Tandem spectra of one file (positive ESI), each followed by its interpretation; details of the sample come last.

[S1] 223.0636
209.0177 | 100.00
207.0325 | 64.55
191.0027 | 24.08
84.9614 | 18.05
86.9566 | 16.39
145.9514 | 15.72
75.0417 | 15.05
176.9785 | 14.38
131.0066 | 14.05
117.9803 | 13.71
Tentative composition C9H19S3+. This scan alone may not settle the call. Some main peaks are unassigned, so the spectrum may be mixed. Eluted at 4.5 min.

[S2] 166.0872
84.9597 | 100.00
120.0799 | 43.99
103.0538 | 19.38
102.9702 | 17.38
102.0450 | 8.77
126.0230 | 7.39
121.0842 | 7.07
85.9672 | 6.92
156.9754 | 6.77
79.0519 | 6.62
Fragments: 120.0799 C8H10N+, 103.0538 C8H7+. The ion is C9H12NO2+. Some main peaks are unassigned, so the spectrum may be mixed. Eluted at 4.5 min.

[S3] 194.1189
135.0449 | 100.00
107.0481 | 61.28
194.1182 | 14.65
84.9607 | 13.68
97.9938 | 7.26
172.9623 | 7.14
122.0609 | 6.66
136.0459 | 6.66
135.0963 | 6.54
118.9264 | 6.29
Mass differences fit C3H9N to 135.0449. The ion is C11H16NO2+. This scan alone may not settle the call. Confidence 0.97. Eluted at 4.7 min.

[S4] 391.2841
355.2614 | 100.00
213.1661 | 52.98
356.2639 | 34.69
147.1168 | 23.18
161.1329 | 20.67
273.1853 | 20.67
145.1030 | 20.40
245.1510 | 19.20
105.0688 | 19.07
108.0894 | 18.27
Mass differences fit 2 H2O to 355.2614. The ion is C24H39O4+. This scan alone may not settle the call. Some main peaks are unassigned, so the spectrum may be mixed. Eluted at 4.8 min.

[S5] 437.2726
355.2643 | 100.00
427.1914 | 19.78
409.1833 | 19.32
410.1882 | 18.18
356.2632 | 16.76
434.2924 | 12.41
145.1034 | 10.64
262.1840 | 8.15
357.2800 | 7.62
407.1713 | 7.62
Tentative composition C25H41O4S+. Confidence 0.55. Eluted at 4.9 min.

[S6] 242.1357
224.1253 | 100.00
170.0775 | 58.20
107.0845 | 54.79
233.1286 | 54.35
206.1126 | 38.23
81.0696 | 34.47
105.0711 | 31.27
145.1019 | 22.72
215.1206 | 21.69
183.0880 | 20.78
Mass differences fit H2O to 224.1253. No confident formula. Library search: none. Eluted at 4.9 min.

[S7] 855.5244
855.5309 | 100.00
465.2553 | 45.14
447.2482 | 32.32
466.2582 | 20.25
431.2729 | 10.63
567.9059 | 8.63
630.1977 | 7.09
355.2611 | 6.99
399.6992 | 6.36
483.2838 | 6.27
No confident formula. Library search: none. Eluted at 4.9 min.

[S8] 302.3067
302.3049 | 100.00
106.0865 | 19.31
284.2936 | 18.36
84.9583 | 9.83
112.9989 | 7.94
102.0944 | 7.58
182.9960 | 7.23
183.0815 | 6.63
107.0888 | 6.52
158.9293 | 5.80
Assigned ions: 284.2936 C18H38NO+, 106.0865 C4H12NO2+. Tentative composition C18H40NO2+. Eluted at 5.1 min.

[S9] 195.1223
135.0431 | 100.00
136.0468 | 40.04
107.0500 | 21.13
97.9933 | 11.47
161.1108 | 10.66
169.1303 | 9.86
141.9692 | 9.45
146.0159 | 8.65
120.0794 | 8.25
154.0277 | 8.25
Tentative composition C11H16NO2+. The selected precursor is its M+1 isotope peak. Confidence 0.86. Eluted at 5.1 min.

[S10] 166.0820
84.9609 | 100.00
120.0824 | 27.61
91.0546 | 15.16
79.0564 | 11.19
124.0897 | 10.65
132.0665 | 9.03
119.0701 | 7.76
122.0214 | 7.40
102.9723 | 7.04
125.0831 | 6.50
By mass alone: 119.0701 C5H11O3+, 91.0546 C7H7+. Often a marker: 91.0546 (benzyl or tropylium); isomers are possible. No confident formula. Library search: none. Eluted at 5.2 min.

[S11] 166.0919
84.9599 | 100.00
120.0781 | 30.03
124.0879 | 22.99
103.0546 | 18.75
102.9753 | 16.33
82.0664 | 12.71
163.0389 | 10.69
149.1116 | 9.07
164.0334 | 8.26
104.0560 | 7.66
No confident formula. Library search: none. Eluted at 5.3 min.

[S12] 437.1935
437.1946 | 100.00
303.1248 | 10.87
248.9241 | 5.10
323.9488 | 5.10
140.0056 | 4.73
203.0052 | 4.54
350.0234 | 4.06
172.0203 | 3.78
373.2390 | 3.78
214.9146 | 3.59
Tentative composition C24H30NaO6+. This scan alone may not settle the call. Eluted at 5.5 min.

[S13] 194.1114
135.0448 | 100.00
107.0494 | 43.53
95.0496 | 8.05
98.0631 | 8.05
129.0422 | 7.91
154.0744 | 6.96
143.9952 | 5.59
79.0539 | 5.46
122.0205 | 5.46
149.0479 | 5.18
No confident formula. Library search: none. Eluted at 5.5 min.

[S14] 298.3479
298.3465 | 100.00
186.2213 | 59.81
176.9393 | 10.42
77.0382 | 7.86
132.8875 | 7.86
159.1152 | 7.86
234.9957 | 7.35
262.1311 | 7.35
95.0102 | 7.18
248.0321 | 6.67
Tentative composition C20H44N+. Eluted at 5.8 min.

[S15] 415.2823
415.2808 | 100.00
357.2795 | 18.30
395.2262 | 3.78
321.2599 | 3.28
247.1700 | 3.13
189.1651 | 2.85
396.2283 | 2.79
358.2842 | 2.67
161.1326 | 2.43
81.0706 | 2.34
Peaks explained: 357.2795 C24H37O2+, 247.1700 C16H23O2+, 161.1326 C12H17+. Tentatively Deoxycholic acid, CC(CCC(=O)O)C1CCC2C3CCC4CC(O)CCC4(C)C3CC(O)C12C or a related isomer (C24H40O4, [M+Na]+). Likely class: Steroids and steroid derivatives. Confidence 0.66. Eluted at 5.9 min.
Structure candidates for C24H40O4 [M+Na]+, most likely first: Deoxycholic acid, CC(CCC(=O)O)C1CCC2C3CCC4CC(O)CCC4(C)C3CC(O)C12C (0.22) | Hyodeoxycholic acid, CC(CCC(=O)O)C1CCC2C3CC(O)C4CC(O)CCC4(C)C3CCC12C (0.06) | 1beta,3alpha-Dihydroxy-5beta-cholan-24-oic Acid, CC(CCC(=O)O)C1CCC2C3CCC4CC(O)CC(O)C4(C)C3CCC12C (0.04) | other (0.68)

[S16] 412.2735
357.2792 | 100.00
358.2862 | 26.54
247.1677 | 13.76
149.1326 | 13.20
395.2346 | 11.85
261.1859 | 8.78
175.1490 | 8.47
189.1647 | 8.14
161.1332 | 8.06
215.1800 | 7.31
By mass alone: 161.1332 C12H17+, 149.1326 C11H17+. No confident formula. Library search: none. Eluted at 5.9 min.

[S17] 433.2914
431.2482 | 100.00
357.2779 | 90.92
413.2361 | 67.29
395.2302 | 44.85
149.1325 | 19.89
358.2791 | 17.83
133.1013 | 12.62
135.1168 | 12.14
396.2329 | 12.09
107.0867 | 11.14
The ion is C24H42NaO5+. This ion alone may not settle the call. Some main peaks are unassigned, so the spectrum may be mixed. Eluted at 6.0 min.

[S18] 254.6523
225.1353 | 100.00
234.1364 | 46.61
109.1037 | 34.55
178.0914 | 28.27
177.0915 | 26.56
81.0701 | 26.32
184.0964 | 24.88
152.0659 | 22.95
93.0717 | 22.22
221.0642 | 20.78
No confident formula. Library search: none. Eluted at 6.0 min.

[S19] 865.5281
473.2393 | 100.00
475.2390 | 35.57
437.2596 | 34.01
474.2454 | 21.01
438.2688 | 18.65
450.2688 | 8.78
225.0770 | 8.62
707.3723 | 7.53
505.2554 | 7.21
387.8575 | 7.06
No confident formula. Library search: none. Eluted at 6.0 min.

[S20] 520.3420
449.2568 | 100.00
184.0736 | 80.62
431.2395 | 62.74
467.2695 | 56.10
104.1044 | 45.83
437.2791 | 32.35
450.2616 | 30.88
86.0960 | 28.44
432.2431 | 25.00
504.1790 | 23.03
The ion is C26H51NO7P+. This scan alone may not settle the call. Eluted at 6.0 min.

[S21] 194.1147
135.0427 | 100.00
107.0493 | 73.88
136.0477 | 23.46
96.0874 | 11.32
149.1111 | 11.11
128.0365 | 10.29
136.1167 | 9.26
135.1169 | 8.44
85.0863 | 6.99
No confident formula. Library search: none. Eluted at 6.1 min.

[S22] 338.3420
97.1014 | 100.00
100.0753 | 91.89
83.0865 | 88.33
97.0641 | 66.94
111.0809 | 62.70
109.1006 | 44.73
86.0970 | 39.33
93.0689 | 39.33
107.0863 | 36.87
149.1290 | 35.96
Assigned ions: 111.0809 C7H11O+, 109.1006 C8H13+, 100.0753 C5H10NO+, 97.1014 C7H13+, 97.0641 C6H9O+, 83.0865 C6H11+. C22H44NO+; most likely C22H43NO as [M+H]+. No structure assigned. Likely class: Fatty Acyls. Confidence 0.92. Eluted at 6.3 min.

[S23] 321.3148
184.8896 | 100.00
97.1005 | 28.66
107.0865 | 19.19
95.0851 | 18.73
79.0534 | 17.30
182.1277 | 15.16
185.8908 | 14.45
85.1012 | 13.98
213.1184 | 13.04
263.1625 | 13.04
Tentative composition C22H41O+. This ion alone may not settle the call. Some main peaks are unassigned, so the spectrum may be mixed. Eluted at 6.5 min.

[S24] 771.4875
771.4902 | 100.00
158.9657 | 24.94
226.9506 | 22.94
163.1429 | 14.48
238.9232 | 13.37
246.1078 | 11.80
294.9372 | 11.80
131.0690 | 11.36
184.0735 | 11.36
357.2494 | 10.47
Tentative composition C40H72N2O10P+. This scan alone may not settle the call. Eluted at 6.6 min.

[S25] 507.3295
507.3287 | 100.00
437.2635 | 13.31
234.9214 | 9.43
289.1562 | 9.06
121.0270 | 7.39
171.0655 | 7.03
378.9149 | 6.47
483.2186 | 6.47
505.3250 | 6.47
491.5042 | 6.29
Tentative composition C29H47O7+. This scan alone may not settle the call. Eluted at 6.6 min.

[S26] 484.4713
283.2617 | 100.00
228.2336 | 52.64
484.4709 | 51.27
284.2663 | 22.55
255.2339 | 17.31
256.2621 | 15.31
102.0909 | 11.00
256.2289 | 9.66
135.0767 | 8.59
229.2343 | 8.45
The ion is C30H62NO3+. This scan alone may not settle the call. Confidence 0.94. Eluted at 6.6 min.

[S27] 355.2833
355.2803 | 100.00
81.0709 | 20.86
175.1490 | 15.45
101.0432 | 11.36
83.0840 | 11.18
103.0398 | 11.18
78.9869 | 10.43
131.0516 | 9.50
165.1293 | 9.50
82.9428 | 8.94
By mass alone: 103.0398 C4H7O3+. No confident formula. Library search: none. Eluted at 6.7 min.

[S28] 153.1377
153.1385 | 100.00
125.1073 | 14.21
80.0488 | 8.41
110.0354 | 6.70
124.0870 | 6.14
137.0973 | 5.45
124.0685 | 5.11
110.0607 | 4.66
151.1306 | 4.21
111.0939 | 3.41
Mass differences fit C2H4 to 125.1073. Tentative composition C9H17N2+. This scan alone may not settle the call. Eluted at 6.7 min.

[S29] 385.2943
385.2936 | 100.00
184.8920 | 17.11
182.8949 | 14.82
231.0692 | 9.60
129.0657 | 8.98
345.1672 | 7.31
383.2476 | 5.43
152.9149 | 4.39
Reads as siloxane background ion. This scan alone may not settle the call. Confidence 0.86. Eluted at 6.7 min.

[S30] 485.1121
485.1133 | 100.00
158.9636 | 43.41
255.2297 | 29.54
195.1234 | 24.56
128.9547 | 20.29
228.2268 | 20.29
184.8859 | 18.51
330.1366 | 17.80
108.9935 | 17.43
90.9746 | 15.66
Tentative composition C23H21F3N2NaO3S+. This ion alone may not settle the call. Eluted at 6.8 min.

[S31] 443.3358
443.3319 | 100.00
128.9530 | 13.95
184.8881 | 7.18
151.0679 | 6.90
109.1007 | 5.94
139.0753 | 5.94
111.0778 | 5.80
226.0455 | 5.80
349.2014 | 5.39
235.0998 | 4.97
By mass alone: 109.1007 C8H13+. No confident formula. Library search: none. Eluted at 6.8 min.

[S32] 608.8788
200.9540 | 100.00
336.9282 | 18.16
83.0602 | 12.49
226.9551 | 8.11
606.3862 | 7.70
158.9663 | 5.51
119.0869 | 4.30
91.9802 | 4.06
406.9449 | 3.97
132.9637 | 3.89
Reads as inorganic or metal-containing ion. This scan alone may not settle the call. Confidence 0.78. Eluted at 6.9 min.

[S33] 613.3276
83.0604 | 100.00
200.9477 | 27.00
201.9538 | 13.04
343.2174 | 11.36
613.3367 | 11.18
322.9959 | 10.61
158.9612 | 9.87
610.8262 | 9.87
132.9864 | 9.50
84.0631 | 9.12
Tentative composition C34H37N12+. This scan alone may not settle the call. Confidence 0.76. Eluted at 6.9 min.

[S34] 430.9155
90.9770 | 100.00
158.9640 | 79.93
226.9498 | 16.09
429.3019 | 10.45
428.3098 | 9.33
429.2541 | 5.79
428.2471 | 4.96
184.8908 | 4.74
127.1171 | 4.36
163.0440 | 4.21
Reads as inorganic or metal-containing ion. Confidence 0.80. Eluted at 6.9 min.

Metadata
Organism: Gardnerella vaginalis
Mass spectrometer: maXis
Extract: methanol
Method: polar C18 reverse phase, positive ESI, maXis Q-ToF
Strain: Gardnerella vaginalis JCP8151A
Time: 72 h anaerobic incubation
Medium: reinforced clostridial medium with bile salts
Material: bacterial culture
Data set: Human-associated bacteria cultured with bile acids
Keywords: bacteria, cultures, bile acids, anaerobes, LC-MS/MS, metabolomics
